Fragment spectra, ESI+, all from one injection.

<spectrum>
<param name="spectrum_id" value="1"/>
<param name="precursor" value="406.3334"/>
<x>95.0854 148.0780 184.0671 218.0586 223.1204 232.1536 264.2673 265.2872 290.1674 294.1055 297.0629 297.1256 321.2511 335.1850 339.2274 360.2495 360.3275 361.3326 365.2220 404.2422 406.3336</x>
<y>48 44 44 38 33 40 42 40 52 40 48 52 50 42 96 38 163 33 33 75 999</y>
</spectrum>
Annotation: The ion is C25H44NO3+. A better scan would help confirm this. Observed at 456 s.

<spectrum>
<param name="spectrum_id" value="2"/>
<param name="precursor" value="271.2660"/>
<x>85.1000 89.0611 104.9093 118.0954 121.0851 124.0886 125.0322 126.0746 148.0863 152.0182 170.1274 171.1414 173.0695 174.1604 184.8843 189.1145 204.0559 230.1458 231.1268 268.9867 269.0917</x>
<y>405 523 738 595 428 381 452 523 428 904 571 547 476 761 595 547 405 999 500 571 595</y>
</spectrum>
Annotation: Ion formula probably C17H35O2+. A better scan would help confirm this. Observed at 466 s.

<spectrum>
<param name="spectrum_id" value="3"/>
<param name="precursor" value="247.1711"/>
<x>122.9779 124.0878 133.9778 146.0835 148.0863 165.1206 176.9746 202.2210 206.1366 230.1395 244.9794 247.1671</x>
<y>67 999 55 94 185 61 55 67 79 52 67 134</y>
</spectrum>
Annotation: Ion formula probably C16H23O2+. A better scan would help confirm this. (p = 0.87). Observed at 470 s.

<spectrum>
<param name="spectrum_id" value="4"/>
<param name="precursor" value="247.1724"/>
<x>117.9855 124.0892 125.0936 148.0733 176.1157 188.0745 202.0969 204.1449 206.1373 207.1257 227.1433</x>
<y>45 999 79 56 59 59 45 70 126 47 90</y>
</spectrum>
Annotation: Ion formula probably C16H23O2+. A better scan would help confirm this. (p = 0.88). Observed at 501 s.

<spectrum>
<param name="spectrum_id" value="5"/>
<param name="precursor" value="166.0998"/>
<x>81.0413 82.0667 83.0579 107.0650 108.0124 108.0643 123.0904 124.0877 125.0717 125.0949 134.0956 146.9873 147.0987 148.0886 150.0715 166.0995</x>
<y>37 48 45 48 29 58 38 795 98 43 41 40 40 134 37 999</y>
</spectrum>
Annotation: Ion C8H12N3O+, likely [M+H]+ of C8H11N3O; structure open. (p = 0.78). Observed at 491 s.
Candidates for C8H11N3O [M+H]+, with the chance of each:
- CC(=O)Nc1ccc(C)c(N)n1 (in silico), p=0.08
- N-(2,4-diaminophenyl)acetamide, CC(=O)Nc1ccc(N)cc1N, p=0.08
- CC(=O)Nc1nc(N)ccc1C (in silico), p=0.04
- CC(=O)Nc1cc(C)cc(N)n1 (in silico), p=0.04
- something else, p=0.76
Annotated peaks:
- 82.0667: C5H8N+ (loss of C3H4N2O)
- 123.0904: C7H11N2+ (loss of HNCO)
- 124.0877: C6H10N3+ (loss of C2H2O)
- 125.0717: C6H9N2O+ (loss of C2H3N)
- 148.0886: C8H10N3+ (loss of H2O)
- 166.0995: C8H12N3O+ (precursor)

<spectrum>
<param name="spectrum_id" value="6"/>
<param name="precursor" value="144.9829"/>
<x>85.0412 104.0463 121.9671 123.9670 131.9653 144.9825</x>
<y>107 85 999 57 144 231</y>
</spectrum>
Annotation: Ion formula probably C5H2N2NaS+. A better scan would help confirm this. Much of the strong signal is not assigned to this ion. Observed at 488 s.

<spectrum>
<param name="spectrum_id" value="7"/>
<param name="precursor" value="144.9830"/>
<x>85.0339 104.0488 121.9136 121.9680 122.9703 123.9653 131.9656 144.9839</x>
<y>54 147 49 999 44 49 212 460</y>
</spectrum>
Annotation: Ion formula probably C2H7ClO3P+. A better scan would help confirm this. Much of the strong signal is not assigned to this ion. Observed at 492 s.

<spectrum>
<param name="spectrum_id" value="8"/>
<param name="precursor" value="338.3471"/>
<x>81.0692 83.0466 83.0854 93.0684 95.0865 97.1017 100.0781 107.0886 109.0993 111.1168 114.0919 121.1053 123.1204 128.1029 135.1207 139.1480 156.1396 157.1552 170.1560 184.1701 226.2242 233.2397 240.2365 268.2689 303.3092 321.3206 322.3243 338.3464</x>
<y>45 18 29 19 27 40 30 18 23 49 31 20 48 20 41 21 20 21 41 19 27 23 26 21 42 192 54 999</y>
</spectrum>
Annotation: Neutral losses: NH3 to 321.3206, H2O + NH3 to 303.3092. Fragments with one fitting formula: 111.1168 C8H15+, 97.1017 C7H13+, 95.0865 C7H11+, 83.0854 C6H11+. Observed at 497 s.

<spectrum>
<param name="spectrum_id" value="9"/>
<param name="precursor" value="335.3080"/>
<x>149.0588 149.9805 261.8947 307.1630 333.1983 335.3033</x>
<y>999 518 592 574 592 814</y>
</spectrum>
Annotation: Ion formula probably C21H39N2O+. A better scan would help confirm this. Observed at 472 s.

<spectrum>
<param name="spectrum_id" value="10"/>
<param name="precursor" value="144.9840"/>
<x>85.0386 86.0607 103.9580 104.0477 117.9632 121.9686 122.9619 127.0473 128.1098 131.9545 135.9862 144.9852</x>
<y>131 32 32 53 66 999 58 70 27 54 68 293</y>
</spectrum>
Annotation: Ion formula probably C5H2N2NaS+. A better scan would help confirm this. Much of the strong signal is not assigned to this ion. Observed at 507 s.

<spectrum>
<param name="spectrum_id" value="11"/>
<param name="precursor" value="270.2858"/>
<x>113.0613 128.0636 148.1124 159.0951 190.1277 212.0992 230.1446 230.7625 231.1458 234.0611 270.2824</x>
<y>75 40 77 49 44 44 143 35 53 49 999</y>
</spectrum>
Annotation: Unknown. Observed at 504 s.

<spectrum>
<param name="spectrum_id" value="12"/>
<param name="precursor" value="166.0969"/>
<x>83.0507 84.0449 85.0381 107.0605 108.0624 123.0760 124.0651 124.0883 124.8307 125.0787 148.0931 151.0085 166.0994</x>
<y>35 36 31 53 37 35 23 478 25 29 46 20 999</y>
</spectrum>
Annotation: Ion C8H12N3O+, likely [M+H]+ of C8H11N3O; structure open. Observed at 481 s.

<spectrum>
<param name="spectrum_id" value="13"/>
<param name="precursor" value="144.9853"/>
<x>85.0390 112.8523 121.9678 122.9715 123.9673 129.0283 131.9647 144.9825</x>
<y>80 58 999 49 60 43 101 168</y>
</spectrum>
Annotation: Reads as inorganic or metal-containing ion. A better scan would help confirm this. (p = 0.72). Observed at 497 s.

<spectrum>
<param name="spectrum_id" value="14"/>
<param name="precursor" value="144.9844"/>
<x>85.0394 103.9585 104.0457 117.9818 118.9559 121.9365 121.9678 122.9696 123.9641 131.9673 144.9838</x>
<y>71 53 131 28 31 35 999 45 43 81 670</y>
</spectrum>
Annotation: Ion formula probably C5H2N2NaS+. A better scan would help confirm this. Much of the strong signal is not assigned to this ion. Observed at 504 s.

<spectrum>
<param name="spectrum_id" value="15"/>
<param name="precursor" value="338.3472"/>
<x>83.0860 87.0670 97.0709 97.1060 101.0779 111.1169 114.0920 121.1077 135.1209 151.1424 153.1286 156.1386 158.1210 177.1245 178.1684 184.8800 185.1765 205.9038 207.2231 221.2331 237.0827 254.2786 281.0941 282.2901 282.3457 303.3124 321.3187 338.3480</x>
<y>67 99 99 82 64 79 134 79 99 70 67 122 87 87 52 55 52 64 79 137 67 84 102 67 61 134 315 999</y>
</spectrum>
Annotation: Neutral losses: NH3 to 321.3187. Fragments with one fitting formula: 111.1169 C8H15+, 83.0860 C6H11+. Observed at 495 s.

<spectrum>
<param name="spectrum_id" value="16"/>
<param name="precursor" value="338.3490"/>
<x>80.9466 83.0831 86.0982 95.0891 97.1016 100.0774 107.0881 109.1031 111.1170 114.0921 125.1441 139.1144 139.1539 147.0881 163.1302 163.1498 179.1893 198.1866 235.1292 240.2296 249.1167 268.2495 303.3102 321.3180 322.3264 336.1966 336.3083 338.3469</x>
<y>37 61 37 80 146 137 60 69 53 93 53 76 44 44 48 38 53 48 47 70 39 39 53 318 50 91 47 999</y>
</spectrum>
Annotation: Neutral losses: H2O + NH3 to 303.3102. Fragments with one fitting formula: 111.1170 C8H15+, 97.1016 C7H13+. Observed at 498 s.

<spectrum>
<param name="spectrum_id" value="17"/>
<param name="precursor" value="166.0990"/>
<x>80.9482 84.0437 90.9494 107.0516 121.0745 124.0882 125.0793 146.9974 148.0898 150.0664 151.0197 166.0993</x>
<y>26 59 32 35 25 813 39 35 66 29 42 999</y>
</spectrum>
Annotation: Ion C8H12N3O+, likely [M+H]+ of C8H11N3O; structure open. Observed at 472 s.

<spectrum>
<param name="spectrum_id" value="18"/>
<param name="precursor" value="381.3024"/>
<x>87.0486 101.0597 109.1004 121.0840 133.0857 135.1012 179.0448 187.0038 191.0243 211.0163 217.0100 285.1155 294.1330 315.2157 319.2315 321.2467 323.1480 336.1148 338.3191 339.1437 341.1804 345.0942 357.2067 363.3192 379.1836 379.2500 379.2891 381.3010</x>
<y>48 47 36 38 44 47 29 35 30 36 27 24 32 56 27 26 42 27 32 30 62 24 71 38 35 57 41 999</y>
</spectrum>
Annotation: Ion formula probably C23H41O4+. A better scan would help confirm this. Observed at 460 s.

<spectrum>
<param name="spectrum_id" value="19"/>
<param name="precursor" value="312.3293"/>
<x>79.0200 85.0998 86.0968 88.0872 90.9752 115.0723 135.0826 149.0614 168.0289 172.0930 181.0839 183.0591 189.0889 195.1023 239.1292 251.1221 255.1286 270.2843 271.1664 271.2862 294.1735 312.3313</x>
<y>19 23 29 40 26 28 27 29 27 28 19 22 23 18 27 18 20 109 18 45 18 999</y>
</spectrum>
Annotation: Fragments with one fitting formula: 88.0872 C3H10N3+, 86.0968 C5H12N+, 85.0998 C6H13+. Possible markers: 86.0968 (leucine or isoleucine immonium). Observed at 475 s.

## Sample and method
Sample origin: Homo sapiens
Instrument: impact
Time: day 12
Extract: ethanol-water (9:1)
Material: feces
Clinical group: healthy
Method: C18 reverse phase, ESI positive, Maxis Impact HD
Data set: Malawi Legume Study
